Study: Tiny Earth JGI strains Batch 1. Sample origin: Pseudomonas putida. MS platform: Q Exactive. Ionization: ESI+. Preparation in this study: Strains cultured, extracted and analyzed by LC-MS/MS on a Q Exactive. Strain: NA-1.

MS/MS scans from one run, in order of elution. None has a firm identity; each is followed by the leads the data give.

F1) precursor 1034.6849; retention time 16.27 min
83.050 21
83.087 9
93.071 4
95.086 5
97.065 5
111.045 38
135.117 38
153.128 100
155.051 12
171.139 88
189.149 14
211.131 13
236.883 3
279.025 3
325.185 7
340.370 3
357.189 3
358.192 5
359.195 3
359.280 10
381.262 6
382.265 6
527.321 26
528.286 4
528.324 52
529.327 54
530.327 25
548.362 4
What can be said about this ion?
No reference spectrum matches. No confident formula. By mass alone: 171.139 C10H19O2+, 153.128 C10H17O+, 135.117 C10H15+, 111.045 C6H7O2+, 95.086 C7H11+, 83.050 C5H7O+.

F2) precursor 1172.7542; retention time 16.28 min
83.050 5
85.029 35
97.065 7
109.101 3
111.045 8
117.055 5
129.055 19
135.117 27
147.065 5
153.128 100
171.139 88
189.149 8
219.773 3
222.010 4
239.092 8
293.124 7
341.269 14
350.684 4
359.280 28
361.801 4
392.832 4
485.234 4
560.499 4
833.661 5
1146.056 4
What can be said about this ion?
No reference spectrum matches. No confident formula. By mass alone: 171.139 C10H19O2+, 153.128 C10H17O+, 135.117 C10H15+, 129.055 C6H9O3+, 111.045 C6H7O2+, 97.065 C6H9O+, 85.029 C4H5O2+, 83.050 C5H7O+.

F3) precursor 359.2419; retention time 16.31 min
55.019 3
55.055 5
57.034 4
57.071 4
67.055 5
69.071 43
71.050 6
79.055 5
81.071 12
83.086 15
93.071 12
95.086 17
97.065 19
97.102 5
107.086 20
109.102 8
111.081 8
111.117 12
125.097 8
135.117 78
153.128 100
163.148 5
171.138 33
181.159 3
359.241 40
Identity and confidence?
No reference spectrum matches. No confident formula. By mass alone: 171.138 C10H19O2+, 153.128 C10H17O+, 135.117 C10H15+, 125.097 C8H13O+, 111.117 C8H15+, 111.081 C7H11O+, 109.102 C8H13+, 107.086 C8H11+, 97.065 C6H9O+, 95.086 C7H11+, 93.071 C7H9+, 83.086 C6H11+, 81.071 C6H9+.

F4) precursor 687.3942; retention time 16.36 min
63.023 4 C5H3+
70.953 4
146.128 4
169.047 4 C6H10NaO4+
211.131 8 C10H20NaO3+
225.146 6 C11H22NaO3+
289.019 5
315.105 41
395.278 57 C21H40NaO5+
503.248 6 C22H40NaO11+
541.336 30 C27H50NaO9+
609.932 6
687.394 100 C33H60NaO13+ (precursor)
Which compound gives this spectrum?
C33H60NaO13+; most likely C33H60O13 as [M+Na]+. No structure assigned. Estimated probability 0.83.
Chance of each structure for C33H60O13 [M+Na]+: CCCCCCCCC(CC(=O)O)OC(=O)CC(CCCCCCC)OC1OC(C)C(O)C(O)C1OC1OC(C)C(O)C(O)C1O (in silico), p=0.08 | CCCCCCCC(CC(=O)OC)OC(=O)CC(CCCCCCC)OC1OC(C)C(O)C(O)C1OC1OC(C)C(O)C(O)C1O (in silico), p=0.03 | something else, p=0.89

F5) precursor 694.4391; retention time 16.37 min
57.034 9 C3H5O+
67.055 6 C5H7+
69.071 6 C5H9+
71.050 48 C4H7O+
81.071 20 C6H9+
83.050 20 C5H7O+
85.029 100 C4H5O2+
95.086 23 C7H11+
97.065 5 C6H9O+
111.045 27 C6H7O2+
129.055 43 C6H9O3+
135.117 19 C10H15+
137.133 80 C10H17+
147.066 11 C6H11O4+
153.055 16 C8H9O3+
153.128 41 C10H17O+
155.143 67 C10H19O+
161.133 16 C12H17+
171.066 7 C8H11O4+
171.139 29 C10H19O2+
179.144 34 C12H19O+
189.149 6 C10H21O3+
197.154 46 C12H21O2+
215.165 29 C12H23O3+
239.092 15 C12H15O5+
257.102 6 C12H17O6+
275.114 9 C12H19O7+
293.124 10 C12H21O8+
What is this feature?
[M+NH4]+ of C34H60O13; a weak lead is CCCCCCC=CCC(CC(=O)O)OC(=O)CC(CCCCCCC)OC1OC(C)C(O)C(O)C1OC1OC(C)C(O)C(O)C1O or something close to it. Estimated probability 0.52.
Chance of each structure for C34H60O13 [M+NH4]+: CCCCCCC=CCC(CC(=O)O)OC(=O)CC(CCCCCCC)OC1OC(C)C(O)C(O)C1OC1OC(C)C(O)C(O)C1O, p=0.17 | CCCCCC=CCCC(CC(=O)OC(CCCCCCC)CC(=O)O)OC1OC(C)C(O)C(O)C1OC1OC(C)C(O)C(O)C1O, p=0.03 | something else, p=0.80

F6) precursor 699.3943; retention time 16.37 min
71.050 1
85.029 1
163.943 1
169.048 5 C6H10NaO4+
187.058 1
211.131 11 C10H20NaO3+
237.147 9 C12H22NaO3+
315.106 36 C12H20NaO8+
333.117 6 C12H22NaO9+
357.190 2 C16H30NaO7+
383.206 2
407.278 47 C22H40NaO5+
503.247 6 C22H40NaO11+
514.185 1
529.264 7 C24H42NaO11+
547.030 1
553.337 16 C28H50NaO9+
699.395 100 C34H60NaO13+ (precursor)
What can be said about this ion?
C34H60NaO13+; most likely C34H60O13 as [M+Na]+. No structure assigned. Estimated probability 0.94.
Chance of each structure for C34H60O13 [M+Na]+: CCCCCCCC=CC(CC(=O)O)OC(=O)CC(CCCCCCC)OC1OC(C)C(O)C(O)C1OC1OC(C)C(O)C(O)C1O (in silico), p=0.12 | something else, p=0.88

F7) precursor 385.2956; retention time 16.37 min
55.055 2
67.055 11 C5H7+
69.071 14 C5H9+
81.071 50 C6H9+
83.086 3
93.071 3
95.086 53 C7H11+
97.065 3
107.086 2
109.102 3
135.117 11 C10H15+
137.133 97 C10H17+
153.128 16 C10H17O+
155.144 100 C10H19O+
161.133 10 C12H17+
171.139 6 C10H19O2+
179.144 11 C12H19O+
197.154 12 C12H21O2+
215.103 5
215.165 9 C12H23O3+
385.293 44 C22H41O5+ (precursor)
Best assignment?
Best ion formula, uncertain: C22H41O5+. Estimated probability 0.72.

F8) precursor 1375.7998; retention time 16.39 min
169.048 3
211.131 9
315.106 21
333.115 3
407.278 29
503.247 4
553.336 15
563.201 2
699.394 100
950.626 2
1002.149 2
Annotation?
Ion formula C68H120NaO26+; adduct and structure open. This ion alone may not settle the call. Much of the strong signal is not assigned to this ion.
